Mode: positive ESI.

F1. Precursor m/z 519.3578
475.3683:100 [C32H47N2O+ loss of CO2]|519.3582:51 [C33H47N2O3+ (precursor)]|214.1590:19 [C15H20N+]|229.1825:12 [C16H23N+•]|256.2058:8 [C18H26N+]|324.2684:4|
228.1739:2
-> Likely formula C33H46N2O3 ([M+H]+, ion C33H47N2O3+). Eluted at 8.8 min.

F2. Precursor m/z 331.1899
257.9500:100|331.1902:64 [C20H27O4+ (precursor)]|177.0341:36|313.1805:32 [C20H25O3+ loss of H2O]|135.0805:30 [C9H11O+ loss of C11H16O3]|285.1855:18 [C19H25O2+ loss of CH2O2]|
271.1691:16 [C18H23O2+ loss of C2H4O2]|153.0910:15 [C9H13O2+ loss of C11H14O2]|119.0858:14 [C9H11+]|107.0859:13 [C8H11+]
-> Ion formula C20H27O4+; adduct and structure open. Eluted at 8.8 min.

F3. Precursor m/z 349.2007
331.1906:100 [C20H27O4+ loss of H2O]|349.2010:66 [C20H29O5+ (precursor)]|313.1793:62|285.1853:58 [C19H25O2+ loss of CH2O2 + H2O]|271.1699:38 [C18H23O2+ loss of C2H6O3]|159.1168:37 [C12H15+ loss of C8H14O5]|
303.1955:30 [C19H27O3+ loss of CH2O2]|95.0861:29 [C7H11+]|155.1066:27 [C9H15O2+ loss of C11H14O3]|171.1164:26 [C13H15+ loss of C7H14O5]
-> Likely formula C20H28O5 ([M+H]+, ion C20H29O5+). Eluted at 8.8 min.

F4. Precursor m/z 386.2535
207.1016:100 [C12H15O3+ loss of C8H21NO3]|177.1274:52 [C12H17O+ (piece *Cc1cc(C)c(O)c(C(C)(C)C)c1)]|87.0446:38 [C4H7O2+]|121.0650:36 [C8H9O+]|263.1645:20|313.1650:17 [C16H25O6+ (piece *c1cc(CCC(=O)OCCOCCOCCO)cc(C)c1O)]|
163.0751:11 [C10H11O2+]|337.1646:5|350.3536:5|81.0704:4
-> [M+NH4]+ of C20H32O6, probably Cc1cc(CCC(=O)OCCOCCOCCO)cc(C(C)(C)C)c1O. Class: Benzene and substituted derivatives. Eluted at 8.8 min.
Structure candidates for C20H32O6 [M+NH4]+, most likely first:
- Cc1cc(CCC(=O)OCCOCCOCCO)cc(C(C)(C)C)c1O (0.78)
- other (0.22)

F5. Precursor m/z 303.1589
242.2385:100|303.1595:84 [C18H23O4+ (precursor)]|243.1380:45 [C16H19O2+ loss of C2H4O2]|285.1494:44 [C18H21O3+ loss of H2O]|285.1855:29|215.1426:28|
257.1544:28 [C17H21O2+ loss of CH2O2]|241.2357:27|171.1172:22 [C13H15+ loss of C5H8O4]|197.1328:19 [C15H17+ loss of C3H6O4]
-> Ion formula C18H23O4+; adduct and structure open. Eluted at 8.8 min.

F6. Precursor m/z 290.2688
290.2686:100 [C16H36NO3+ (precursor)]|242.2478:33 [C15H32NO+ loss of CH4O2]|121.1015:8 [C9H13+ loss of C7H23NO3]|88.0760:6 [C4H10NO+]|272.1700:6|230.1182:6|
122.0814:6 [C4H12NO3+ loss of C12H24]|81.0704:5 [C6H9+]|273.1481:5|93.0705:4 [C7H9+ loss of C9H27NO3]
-> Likely formula C16H35NO3 ([M+H]+, ion C16H36NO3+). Eluted at 8.9 min.

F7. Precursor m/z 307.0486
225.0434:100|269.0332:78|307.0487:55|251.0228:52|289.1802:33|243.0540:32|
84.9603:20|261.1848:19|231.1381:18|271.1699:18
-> Unassigned. Eluted at 8.9 min.

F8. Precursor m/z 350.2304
350.2310:100 [C18H33NNaO4+ (precursor)]|333.1694:15|81.0706:13 [C6H9+]|315.1955:12|333.2065:12|315.1592:9|
121.1015:8 [C9H13+]|279.2327:8 [C18H31O2+ loss of H2NNaO2]|79.0549:8 [C6H7+]|269.1907:8
-> Ion formula C18H33NNaO4+; adduct and structure open. Another ion of the same compound would help confirm this. Eluted at 8.9 min.

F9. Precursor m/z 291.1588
273.1874:100|291.1597:62 [C17H23O4+ (precursor)]|245.1536:26 [C16H21O2+ loss of CH2O2]|95.0861:23 [C7H11+ loss of C10H12O4]|273.1491:21 [C17H21O3+ loss of H2O]|119.0857:19 [C9H11+ loss of C8H12O4]|
145.1018:19 [C11H13+ loss of C6H10O4]|231.1376:18 [C15H19O2+ loss of C2H4O2]|107.0860:17 [C8H11+ loss of C9H12O4]|159.1167:17 [C12H15+ loss of C5H8O4]
-> Ion formula C17H23O4+; adduct and structure open. Eluted at 8.9 min.

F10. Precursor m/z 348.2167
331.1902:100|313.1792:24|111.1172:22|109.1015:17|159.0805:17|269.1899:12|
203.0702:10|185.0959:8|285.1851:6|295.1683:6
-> Likely formula C20H26O4 ([M+NH4]+, ion C20H30NO4+). Eluted at 8.9 min.

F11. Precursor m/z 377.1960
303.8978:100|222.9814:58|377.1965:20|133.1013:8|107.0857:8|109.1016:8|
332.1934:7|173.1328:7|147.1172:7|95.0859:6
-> Likely formula C21H28O6 ([M+H]+, ion C21H29O6+). Some main peaks are unassigned, so the spectrum may be mixed. Eluted at 8.9 min.

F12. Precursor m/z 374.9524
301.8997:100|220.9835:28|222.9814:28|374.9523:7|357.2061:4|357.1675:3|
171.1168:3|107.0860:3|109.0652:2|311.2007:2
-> Ion formula probably C13H15Br2N2O+. What was isolated is the M+2 isotope of that ion. Eluted at 8.9 min.

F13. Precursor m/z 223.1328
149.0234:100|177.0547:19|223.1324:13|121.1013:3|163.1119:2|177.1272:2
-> Likely formula C13H18O3 ([M+H]+, ion C13H19O3+). Some main peaks are unassigned, so the spectrum may be mixed. Eluted at 9.1 min.

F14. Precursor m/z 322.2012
305.1744:100|287.1643:62 [C18H23O3+ loss of H2O + NH3]|259.1692:55 [C17H23O2+ loss of CH5NO2]|140.0375:41|179.0703:35 [C10H11O3+ loss of C8H17NO]|241.1586:18 [C17H21O+ loss of CH7NO3]|
245.1542:17 [C16H21O2+ loss of C2H7NO2]|107.0861:17 [C8H11+]|305.1397:17|322.2040:17 [C18H28NO4+ (precursor)]
-> Ion formula probably C18H28NO4+. Eluted at 9.1 min.
Structure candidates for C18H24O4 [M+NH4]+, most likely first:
- C=C1CCC(C2CC(=O)OC2=O)C(=O)CCC2C1CC2(C)C (0.11)
- other (0.89)

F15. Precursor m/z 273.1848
273.1848:100 [C18H25O2+ (precursor)]|104.0710:41|231.1745:29 [C16H23O+ loss of C2H2O]|171.1168:19 [C13H15+ loss of C5H10O2]|255.1741:19 [C18H23O+ loss of H2O]|214.1882:18|
175.1115:16 [C12H15O+ loss of C6H10O]|229.1590:15 [C16H21O+ loss of C2H4O]|133.1012:13 [C10H13+ loss of C8H12O2]|213.1637:12 [C16H21+ loss of C2H4O2]
-> Ion formula C18H25O2+; adduct and structure open. Eluted at 9.1 min.

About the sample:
Source given for the study: environmental samples
Acquired on: Q Exactive
Preparation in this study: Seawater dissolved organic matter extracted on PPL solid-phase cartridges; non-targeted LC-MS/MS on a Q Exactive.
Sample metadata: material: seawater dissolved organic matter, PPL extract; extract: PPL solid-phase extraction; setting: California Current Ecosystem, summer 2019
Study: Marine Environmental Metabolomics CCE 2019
